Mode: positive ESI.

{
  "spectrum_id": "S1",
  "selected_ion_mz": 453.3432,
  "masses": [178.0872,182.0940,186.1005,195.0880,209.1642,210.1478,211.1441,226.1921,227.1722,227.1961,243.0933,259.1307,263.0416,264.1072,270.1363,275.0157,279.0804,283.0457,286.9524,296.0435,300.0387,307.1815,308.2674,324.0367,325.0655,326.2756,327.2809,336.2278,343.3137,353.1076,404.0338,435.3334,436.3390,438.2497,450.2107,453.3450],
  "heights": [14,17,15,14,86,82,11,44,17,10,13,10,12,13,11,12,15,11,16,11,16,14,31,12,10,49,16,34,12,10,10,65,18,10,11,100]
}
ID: Ion formula C24H45N4O4+; adduct and structure open. This scan alone may not settle the call. It comes off at 3.3 min.

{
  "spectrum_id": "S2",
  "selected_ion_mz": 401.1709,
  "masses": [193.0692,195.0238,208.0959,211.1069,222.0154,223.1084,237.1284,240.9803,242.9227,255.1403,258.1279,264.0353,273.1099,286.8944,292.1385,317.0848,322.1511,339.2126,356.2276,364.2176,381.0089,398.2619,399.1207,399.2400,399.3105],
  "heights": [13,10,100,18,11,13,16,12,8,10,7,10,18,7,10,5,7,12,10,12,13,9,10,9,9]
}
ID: Ion formula probably C21H25N2O6+. Estimated probability 0.57. It comes off at 3.2 min.
Peak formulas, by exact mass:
  258.1279 C19H16N+
  223.1084 C11H15N2O3+
  222.0154 C10H6O6+•
  211.1069 C10H15N2O3+
  208.0959 C11H14NO3+

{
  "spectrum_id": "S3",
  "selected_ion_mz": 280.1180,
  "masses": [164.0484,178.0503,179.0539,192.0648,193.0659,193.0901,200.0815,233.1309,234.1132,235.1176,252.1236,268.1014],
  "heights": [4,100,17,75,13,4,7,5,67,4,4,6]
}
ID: Ion C14H18NO5+, likely [M+H]+ of C14H17NO5; structure open. This scan alone may not settle the call. Estimated probability 0.91. It comes off at 3.7 min.
Peak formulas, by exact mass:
  252.1236 C13H18NO4+ loss of CO
  234.1132 C13H16NO3+ loss of CH2O2
  192.0648 C10H10NO3+ loss of C4H8O2
  178.0503 C9H8NO3+

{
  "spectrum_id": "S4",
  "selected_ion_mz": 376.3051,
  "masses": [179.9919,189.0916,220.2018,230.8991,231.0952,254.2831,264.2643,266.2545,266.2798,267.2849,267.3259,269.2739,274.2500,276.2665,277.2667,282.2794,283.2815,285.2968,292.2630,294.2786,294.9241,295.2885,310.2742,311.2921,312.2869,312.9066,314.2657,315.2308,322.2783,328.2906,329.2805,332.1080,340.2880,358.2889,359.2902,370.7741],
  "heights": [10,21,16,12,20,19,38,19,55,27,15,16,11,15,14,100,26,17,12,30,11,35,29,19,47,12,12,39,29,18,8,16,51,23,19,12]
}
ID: Ion formula C20H42NO5+; adduct and structure open. It comes off at 6.1 min.

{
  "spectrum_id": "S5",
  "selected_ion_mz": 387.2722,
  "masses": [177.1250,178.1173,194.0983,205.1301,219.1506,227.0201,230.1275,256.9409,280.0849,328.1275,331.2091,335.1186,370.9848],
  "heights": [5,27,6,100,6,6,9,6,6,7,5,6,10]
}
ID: Ion formula C20H36N4NaO2+; adduct and structure open. This scan alone may not settle the call. Estimated probability 0.96. It comes off at 3.6 min.
Peak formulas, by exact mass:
  331.2091 C16H28N4NaO2+ loss of C4H8
  205.1301 C10H18N2NaO+
  177.1250 C10H18NaO+

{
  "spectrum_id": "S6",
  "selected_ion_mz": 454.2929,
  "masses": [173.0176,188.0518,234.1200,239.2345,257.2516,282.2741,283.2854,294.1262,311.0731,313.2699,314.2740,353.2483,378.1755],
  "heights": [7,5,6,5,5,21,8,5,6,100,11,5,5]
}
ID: Ion formula C21H45NO7P+; adduct and structure open. It comes off at 6.5 min.

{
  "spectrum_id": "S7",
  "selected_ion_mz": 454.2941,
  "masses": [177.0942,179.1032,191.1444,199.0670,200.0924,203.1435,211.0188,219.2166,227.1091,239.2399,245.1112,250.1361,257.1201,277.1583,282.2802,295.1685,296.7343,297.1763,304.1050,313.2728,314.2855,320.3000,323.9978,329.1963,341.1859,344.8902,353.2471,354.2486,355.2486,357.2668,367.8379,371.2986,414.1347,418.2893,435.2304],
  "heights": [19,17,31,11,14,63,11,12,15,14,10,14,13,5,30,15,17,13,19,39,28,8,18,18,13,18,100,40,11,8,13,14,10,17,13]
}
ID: Ion formula probably C28H40NO4+. It comes off at 6.4 min.

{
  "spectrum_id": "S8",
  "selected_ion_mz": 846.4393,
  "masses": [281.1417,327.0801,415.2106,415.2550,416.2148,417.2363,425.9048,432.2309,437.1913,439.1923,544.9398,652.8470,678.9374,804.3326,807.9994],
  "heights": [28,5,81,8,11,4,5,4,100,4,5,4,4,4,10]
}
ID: Ion formula probably C48H64NO12+. This ion alone may not settle the call. Estimated probability 0.74. It comes off at 5.8 min.
Peak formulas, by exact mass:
  437.1913 C33H25O+
  432.2309 C31H30NO+
  415.2550 C18H39O10+
  415.2106 C24H31O6+
  281.1417 C18H19NO2+•

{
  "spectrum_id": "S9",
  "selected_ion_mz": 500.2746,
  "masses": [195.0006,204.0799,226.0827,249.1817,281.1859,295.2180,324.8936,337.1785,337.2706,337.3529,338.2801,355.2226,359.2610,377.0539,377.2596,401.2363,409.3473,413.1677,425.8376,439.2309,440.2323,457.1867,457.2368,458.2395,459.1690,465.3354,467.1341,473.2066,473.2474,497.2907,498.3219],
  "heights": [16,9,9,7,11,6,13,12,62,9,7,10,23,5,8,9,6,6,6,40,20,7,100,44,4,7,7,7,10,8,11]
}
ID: Ion formula probably C23H44NNaO7P+. It comes off at 6.3 min.

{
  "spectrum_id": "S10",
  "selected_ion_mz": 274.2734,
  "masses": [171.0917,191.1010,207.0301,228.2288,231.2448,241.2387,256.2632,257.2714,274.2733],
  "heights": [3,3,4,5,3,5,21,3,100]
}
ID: Ion formula probably C16H36NO2+. Estimated probability 0.82. It comes off at 5.3 min.
Peak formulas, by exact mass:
  274.2733 precursor
  256.2632 C16H34NO+ loss of H2O

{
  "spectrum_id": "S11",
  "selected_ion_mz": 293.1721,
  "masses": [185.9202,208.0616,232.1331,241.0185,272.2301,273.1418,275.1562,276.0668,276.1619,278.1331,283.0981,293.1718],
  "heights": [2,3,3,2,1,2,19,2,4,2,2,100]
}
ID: Ion formula C15H26NaO4+; adduct and structure open. This scan alone may not settle the call. It comes off at 2.9 min.

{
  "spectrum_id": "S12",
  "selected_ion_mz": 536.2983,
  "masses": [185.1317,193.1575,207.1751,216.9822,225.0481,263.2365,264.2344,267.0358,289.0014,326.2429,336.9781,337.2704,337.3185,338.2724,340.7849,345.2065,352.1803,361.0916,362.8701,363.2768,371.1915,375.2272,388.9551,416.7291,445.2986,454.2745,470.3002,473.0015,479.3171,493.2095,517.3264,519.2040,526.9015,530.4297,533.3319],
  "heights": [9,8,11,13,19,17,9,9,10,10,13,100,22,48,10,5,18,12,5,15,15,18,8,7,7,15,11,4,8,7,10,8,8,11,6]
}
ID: Ion formula probably C25H47NO9P+. This scan alone may not settle the call. It comes off at 6.1 min.

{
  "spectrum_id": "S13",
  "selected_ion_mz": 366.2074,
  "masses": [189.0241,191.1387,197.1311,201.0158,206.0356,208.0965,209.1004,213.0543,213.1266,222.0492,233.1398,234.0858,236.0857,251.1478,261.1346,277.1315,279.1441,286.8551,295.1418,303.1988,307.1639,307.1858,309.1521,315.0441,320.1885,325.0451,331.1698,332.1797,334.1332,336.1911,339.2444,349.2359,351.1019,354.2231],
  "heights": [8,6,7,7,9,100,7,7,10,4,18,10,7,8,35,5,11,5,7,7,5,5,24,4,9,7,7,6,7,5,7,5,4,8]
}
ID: Formula candidates: C23H28NO3+, score 0.26. It comes off at 3.1 min.

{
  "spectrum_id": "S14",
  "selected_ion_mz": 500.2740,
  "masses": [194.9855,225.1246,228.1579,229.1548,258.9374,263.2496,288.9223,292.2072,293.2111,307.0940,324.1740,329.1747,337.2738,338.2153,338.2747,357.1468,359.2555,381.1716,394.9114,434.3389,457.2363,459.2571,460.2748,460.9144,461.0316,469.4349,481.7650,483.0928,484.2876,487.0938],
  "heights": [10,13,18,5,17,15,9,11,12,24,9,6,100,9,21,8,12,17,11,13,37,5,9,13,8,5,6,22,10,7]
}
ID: Tentatively the lipid LPE 18:2 (C23H44NO7P, [M+Na]+). Estimated probability 0.57. It comes off at 6.2 min.
Peak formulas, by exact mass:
  359.2555 C21H36NaO3+
  337.2738 C21H37O3+
  329.1747 C20H25O4+
  307.0940 C12H20O7P+
  293.2111 C18H29O3+
  228.1579 C10H23NNaO3+

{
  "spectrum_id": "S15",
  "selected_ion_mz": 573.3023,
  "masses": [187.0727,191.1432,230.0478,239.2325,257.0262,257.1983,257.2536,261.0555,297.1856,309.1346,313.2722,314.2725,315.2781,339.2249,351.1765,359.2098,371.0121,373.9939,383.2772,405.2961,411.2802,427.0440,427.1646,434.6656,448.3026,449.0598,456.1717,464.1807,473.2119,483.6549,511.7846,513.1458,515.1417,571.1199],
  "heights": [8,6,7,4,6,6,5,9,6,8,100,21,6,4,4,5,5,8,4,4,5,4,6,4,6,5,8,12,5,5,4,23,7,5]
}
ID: Probably LPI 16:0, C25H49O12P, as [M+H]+. Estimated probability 0.74. It comes off at 6.3 min.
Peak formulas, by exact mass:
  473.2119 C19H38O11P+
  383.2772 C22H39O5+
  313.2722 C19H37O3+
  297.1856 C20H25O2+
  191.1432 C13H19O+
  187.0727 C5H16O5P+

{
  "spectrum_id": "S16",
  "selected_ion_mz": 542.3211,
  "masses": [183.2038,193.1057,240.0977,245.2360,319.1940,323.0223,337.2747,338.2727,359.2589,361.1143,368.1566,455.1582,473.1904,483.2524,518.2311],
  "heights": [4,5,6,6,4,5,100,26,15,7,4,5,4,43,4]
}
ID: Ion formula probably C26H50NNaO7P+. This scan alone may not settle the call. Estimated probability 0.81. It comes off at 6.2 min.
Peak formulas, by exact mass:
  359.2589 C23H35O3+
  337.2747 C21H37O3+

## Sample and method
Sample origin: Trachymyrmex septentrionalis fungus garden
MS platform: maXis
Material: fungus garden
Method: C18 reversed phase, ESI, maXis Q-TOF
Extract: dichloromethane/methanol
Project: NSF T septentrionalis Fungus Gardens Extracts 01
